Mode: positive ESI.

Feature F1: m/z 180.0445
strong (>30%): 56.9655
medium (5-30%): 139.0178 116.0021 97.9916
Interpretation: Likely calcium adduct ion: CaC6H10N3O+. Retention time: 426 s.

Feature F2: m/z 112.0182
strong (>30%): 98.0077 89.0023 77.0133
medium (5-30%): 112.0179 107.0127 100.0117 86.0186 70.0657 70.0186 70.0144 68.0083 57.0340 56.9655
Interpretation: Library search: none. Formula: undetermined. Retention time: 428 s.

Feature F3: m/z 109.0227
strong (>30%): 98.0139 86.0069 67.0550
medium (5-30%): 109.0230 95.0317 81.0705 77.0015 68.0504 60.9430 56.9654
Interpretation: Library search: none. Formula: undetermined. Retention time: 428 s.

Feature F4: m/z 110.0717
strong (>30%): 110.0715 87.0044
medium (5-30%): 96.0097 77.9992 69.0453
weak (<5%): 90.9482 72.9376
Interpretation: Tentative composition C5H8N3+. A better scan would help confirm this. Some main peaks are unassigned, so the spectrum may be mixed. Retention time: 429 s.

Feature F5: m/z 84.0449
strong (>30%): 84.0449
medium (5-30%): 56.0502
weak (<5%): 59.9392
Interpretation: Composition C4H6NO+; not identified further. A better scan would help confirm this. Retention time: 431 s.
Peaks: 56.0502 = C3H6N+ (CO lost); 84.0449 = C4H6NO+ precursor

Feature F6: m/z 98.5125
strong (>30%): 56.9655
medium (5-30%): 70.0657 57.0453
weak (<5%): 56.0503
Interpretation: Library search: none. Formula: undetermined. Retention time: 431 s.

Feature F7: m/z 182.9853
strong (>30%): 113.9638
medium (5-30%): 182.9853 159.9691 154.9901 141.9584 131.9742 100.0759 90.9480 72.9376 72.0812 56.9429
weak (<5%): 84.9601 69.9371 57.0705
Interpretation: Reads as inorganic or metal-containing ion. Retention time: 434 s.

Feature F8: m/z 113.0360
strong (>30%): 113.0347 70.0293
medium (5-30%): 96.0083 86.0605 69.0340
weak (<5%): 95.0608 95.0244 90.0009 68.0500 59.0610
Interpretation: Tentatively Uracil, O=c1cc[nH]c(=O)[nH]1 (C4H4N2O2, [M+H]+). Retention time: 435 s.
Ranked candidates for C4H4N2O2 [M+H]+: Uracil, O=c1cc[nH]c(=O)[nH]1 (0.52); something else (0.48)
Peaks: 70.0293 = C3H4NO+ (HNCO lost); 95.0244 = C4H3N2O+ (H2O lost); 96.0083 = C4H2NO2+ (NH3 lost); 113.0347 = C4H5N2O2+ precursor

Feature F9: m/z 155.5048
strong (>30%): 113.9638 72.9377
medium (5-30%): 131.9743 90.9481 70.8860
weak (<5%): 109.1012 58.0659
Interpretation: Reads as inorganic or metal-containing ion. Retention time: 435 s.

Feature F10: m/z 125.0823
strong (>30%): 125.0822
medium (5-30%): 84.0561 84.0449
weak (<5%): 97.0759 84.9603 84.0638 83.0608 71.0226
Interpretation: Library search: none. Formula: undetermined. Small ions: 97.0759 C5H9N2+, 84.0449 C4H6NO+, 83.0608 C4H7N2+. Possible markers: 84.0449 (glutamate or glutamine fragment). Retention time: 436 s.

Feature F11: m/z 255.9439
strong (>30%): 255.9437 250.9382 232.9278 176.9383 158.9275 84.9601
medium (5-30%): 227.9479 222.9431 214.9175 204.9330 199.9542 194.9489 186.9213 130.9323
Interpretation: Reads as inorganic or metal-containing ion. Retention time: 437 s.

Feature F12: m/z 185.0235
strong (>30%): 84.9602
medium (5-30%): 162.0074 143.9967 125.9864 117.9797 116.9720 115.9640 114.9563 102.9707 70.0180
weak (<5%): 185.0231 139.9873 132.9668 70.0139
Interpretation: Likely calcium adduct ion: CaC5H9N2O3+. Retention time: 439 s.

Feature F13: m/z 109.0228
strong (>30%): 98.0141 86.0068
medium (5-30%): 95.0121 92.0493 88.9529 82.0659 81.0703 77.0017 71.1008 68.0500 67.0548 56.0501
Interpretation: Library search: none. Formula: undetermined. Retention time: 439 s.

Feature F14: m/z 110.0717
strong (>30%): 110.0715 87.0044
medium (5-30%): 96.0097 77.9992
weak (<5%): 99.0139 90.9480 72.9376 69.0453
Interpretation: Tentative composition C5H8N3+. A better scan would help confirm this. Some main peaks are unassigned, so the spectrum may be mixed. Retention time: 446 s.

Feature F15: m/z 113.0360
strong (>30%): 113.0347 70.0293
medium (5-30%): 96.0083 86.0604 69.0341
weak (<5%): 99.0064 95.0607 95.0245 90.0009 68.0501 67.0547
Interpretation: Tentatively Uracil, O=c1cc[nH]c(=O)[nH]1 (C4H4N2O2, [M+H]+). Retention time: 446 s.
Ranked candidates for C4H4N2O2 [M+H]+: Uracil, O=c1cc[nH]c(=O)[nH]1 (0.52); something else (0.48)
Peaks: 70.0293 = C3H4NO+ (HNCO lost); 95.0245 = C4H3N2O+ (H2O lost); 96.0083 = C4H2NO2+ (NH3 lost); 113.0347 = C4H5N2O2+ precursor

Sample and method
Instrument: Q Exactive Plus
Material: backyard soil
Method: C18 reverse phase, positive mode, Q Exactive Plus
Setting: city: Midwest City
Extract: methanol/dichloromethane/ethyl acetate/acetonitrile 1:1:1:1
State: OK
Project: Universtiy of Oklahoma USA soils 2019
Accession: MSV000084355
